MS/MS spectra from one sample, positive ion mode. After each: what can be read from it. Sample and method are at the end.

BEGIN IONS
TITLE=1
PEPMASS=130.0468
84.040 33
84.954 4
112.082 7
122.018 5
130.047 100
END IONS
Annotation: Mass differences fit CH2O2 to 84.040. Composition C3H9NNaO3+; not identified further. A better scan would help confirm this. (p = 0.94). tR 0.4 min.

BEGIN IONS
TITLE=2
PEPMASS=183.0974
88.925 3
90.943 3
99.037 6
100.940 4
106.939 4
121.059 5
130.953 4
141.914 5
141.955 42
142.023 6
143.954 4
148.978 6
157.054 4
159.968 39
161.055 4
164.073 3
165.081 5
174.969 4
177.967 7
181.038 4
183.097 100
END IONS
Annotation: Likely inorganic or metal-containing ion. A better scan would help confirm this. (p = 0.78). tR 1.4 min.

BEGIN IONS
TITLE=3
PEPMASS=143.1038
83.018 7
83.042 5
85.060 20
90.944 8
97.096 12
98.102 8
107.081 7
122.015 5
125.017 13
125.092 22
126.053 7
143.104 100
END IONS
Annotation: Mass differences fit H2O to 125.092, 2 H2O to 107.081. Ion formula probably C6H16NaO2+. Another ion of the same compound would help confirm this. tR 1.4 min.

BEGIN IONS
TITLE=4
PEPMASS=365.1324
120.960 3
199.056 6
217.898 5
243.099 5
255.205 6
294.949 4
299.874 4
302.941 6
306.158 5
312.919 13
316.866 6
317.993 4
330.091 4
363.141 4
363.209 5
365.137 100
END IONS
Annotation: Ion formula probably C20H22NaO5+. Another ion of the same compound would help confirm this. tR 1.8 min.

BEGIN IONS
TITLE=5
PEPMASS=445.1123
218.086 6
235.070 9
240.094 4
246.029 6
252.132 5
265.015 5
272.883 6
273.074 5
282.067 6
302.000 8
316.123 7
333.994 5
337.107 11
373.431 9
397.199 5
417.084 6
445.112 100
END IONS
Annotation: Ion C20H22NaO10+, likely [M+Na]+ of C20H22O10; structure open. Another ion of the same compound would help confirm this. (p = 0.70). tR 2.0 min.

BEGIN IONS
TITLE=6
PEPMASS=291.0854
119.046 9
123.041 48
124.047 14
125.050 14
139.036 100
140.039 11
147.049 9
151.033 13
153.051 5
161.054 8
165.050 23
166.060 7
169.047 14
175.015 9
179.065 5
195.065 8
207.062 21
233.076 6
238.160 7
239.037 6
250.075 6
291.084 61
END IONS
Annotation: Composition C15H15O6+; not identified further. A better scan would help confirm this. Some main peaks are unassigned, so the spectrum may be mixed. tR 2.1 min.

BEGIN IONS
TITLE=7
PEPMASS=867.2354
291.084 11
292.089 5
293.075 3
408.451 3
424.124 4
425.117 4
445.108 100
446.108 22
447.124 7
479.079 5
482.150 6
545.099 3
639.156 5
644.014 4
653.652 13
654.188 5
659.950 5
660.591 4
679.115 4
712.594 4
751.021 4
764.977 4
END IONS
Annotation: Ion formula probably C40H44NaO20+. A better scan would help confirm this. (p = 0.89). tR 2.1 min.

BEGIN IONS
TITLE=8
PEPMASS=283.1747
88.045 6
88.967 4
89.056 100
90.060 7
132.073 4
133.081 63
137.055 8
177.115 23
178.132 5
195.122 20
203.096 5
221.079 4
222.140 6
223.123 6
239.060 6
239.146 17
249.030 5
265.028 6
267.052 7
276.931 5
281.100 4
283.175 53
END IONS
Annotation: Composition C12H27O7+; not identified further. A better scan would help confirm this. Some main peaks are unassigned, so the spectrum may be mixed. tR 2.2 min.

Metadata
Organism: Homo sapiens
MS platform: maXis
Study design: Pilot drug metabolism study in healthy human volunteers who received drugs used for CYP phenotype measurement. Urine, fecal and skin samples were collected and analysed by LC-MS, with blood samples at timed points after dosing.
Run details: material: feces; clinical group: healthy
Data set: DrugMetabolism
